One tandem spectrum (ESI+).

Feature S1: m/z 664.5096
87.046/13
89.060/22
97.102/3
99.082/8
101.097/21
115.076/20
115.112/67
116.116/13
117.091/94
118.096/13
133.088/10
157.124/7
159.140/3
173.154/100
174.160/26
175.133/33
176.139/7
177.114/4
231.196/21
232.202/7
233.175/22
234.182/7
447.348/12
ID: Fragments with one fitting formula: 173.154 C10H21O2+, 117.091 C6H13O2+, 115.112 C7H15O+, 101.097 C6H13O+, 89.060 C4H9O2+. Possible markers: 89.060 (polyethylene glycol unit). Retention 410 s.

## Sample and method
Listed for the study as a whole: Homo sapiens, environmental samples
Acquired on: Orbitrap (Q-Exactive)
Study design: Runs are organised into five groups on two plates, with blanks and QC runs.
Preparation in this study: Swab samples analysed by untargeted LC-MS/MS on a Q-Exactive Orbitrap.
Sample metadata: material: swab
